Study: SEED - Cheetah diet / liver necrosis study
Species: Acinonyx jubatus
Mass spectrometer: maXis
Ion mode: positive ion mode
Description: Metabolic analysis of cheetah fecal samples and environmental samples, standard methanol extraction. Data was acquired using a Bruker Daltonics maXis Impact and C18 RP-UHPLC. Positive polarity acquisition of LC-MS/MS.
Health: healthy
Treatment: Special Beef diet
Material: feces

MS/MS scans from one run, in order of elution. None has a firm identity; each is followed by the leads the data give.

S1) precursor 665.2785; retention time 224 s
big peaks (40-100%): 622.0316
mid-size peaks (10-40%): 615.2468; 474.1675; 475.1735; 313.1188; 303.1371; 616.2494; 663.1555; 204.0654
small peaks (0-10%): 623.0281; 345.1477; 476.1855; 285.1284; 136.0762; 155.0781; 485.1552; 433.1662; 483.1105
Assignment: Ion formula probably C34H41N4O10+.

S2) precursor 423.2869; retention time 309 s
big peaks (40-100%): 240.2321 [C15H30NO+]; 371.2600
mid-size peaks (10-40%): 241.2369; 372.2589; 353.2480 [C16H37N2O4S+ (C4H6O lost)]
small peaks (0-10%): 355.2625; 335.2387; 183.1789; 251.1796; 211.1485; 93.0694; 145.1035; 163.1499; 119.0907; 301.2135; 135.0800; 369.2426; 245.1543
Assignment: Tentatively CCCCCCCCCCCC(=O)NCCC[N+](C)(C)CC(O)CS(=O)(=O)[O-] or a related isomer (C20H42N2O5S, [M+H]+). Estimated probability 0.56.
Ranked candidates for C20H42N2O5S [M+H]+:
- CCCCCCCCCCCC(=O)NCCC[N+](C)(C)CC(O)CS(=O)(=O)[O-] 56%
- something else 44%

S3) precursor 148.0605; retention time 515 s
big peaks (40-100%): 84.0445 [C4H6NO+ (CH2O2 + H2O lost)]
mid-size peaks (10-40%): 123.9638; 64.9281
small peaks (0-10%): 105.9528; 85.0490; 102.0525; 133.9583
Assignment: Tentatively glutamic acid, NC(CCC(=O)O)C(=O)O or a related isomer (C5H9NO4, [M+H]+). Estimated probability 0.69.
Ranked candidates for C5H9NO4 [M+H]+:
- glutamic acid, NC(CCC(=O)O)C(=O)O 46%
- something else 54%

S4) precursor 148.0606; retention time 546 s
big peaks (40-100%): 84.0441 [C4H6NO+ (CH2O2 + H2O lost)]
mid-size peaks (10-40%): 123.9642; 64.9270
small peaks (0-10%): 133.9588; 102.0560; 85.0484; 85.0269; 122.9706
Assignment: Tentatively glutamic acid, NC(CCC(=O)O)C(=O)O or a related isomer (C5H9NO4, [M+H]+). Likely class: Carboxylic acids and derivatives. Estimated probability 0.69.
Ranked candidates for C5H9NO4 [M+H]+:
- glutamic acid, NC(CCC(=O)O)C(=O)O 46%
- something else 54%

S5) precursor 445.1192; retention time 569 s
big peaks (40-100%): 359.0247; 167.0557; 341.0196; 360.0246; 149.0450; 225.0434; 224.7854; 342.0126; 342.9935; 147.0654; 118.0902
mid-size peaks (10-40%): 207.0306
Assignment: Reads as siloxane background ion. Estimated probability 0.95.

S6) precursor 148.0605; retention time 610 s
big peaks (40-100%): 84.0443 [C4H6NO+ (CH2O2 + H2O lost)]; 64.9268
mid-size peaks (10-40%): 123.9643; 133.9595
small peaks (0-10%): 105.9528; 130.0494 [C5H8NO3+ (H2O lost)]; 106.0632; 122.0826; 85.0478; 102.0557; 85.0279
Assignment: Tentatively glutamic acid, NC(CCC(=O)O)C(=O)O or a related isomer (C5H9NO4, [M+H]+). Likely class: Carboxylic acids and derivatives. Estimated probability 0.69.
Ranked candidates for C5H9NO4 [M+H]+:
- glutamic acid, NC(CCC(=O)O)C(=O)O 46%
- something else 54%

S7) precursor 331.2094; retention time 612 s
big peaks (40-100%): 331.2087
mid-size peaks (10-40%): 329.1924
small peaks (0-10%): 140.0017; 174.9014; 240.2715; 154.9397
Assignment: Candidate ion formulas, none certain: C21H31OS+ (39% of fragment height). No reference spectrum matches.

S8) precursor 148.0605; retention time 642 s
big peaks (40-100%): 84.0441 [C4H6NO+ (CH2O2 + H2O lost)]
mid-size peaks (10-40%): 64.9271; 123.9643
small peaks (0-10%): 85.0479; 133.9590; 102.0545; 105.9527; 62.9339
Assignment: Tentatively glutamic acid, NC(CCC(=O)O)C(=O)O or a related isomer (C5H9NO4, [M+H]+). Likely class: Carboxylic acids and derivatives. Estimated probability 0.69.
Ranked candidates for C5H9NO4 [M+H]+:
- glutamic acid, NC(CCC(=O)O)C(=O)O 46%
- something else 54%

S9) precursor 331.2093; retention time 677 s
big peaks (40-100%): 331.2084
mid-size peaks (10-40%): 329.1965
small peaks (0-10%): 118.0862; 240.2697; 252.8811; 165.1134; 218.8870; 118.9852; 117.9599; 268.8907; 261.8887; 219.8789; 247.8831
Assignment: Fragments with one fitting formula: 165.1134 C8H13N4+, 118.0862 C5H12NO2+. No confident formula. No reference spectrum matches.

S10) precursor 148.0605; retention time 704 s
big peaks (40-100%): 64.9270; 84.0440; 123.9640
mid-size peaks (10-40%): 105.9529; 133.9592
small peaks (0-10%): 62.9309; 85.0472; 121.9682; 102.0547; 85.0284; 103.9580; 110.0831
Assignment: Ion formula probably C5H10NO4+. This spectrum alone may not be enough to confirm it. Much of the strong signal is not assigned to this ion.

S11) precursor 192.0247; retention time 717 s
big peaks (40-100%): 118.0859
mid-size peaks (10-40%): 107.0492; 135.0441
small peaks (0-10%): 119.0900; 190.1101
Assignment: No confident formula. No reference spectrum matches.
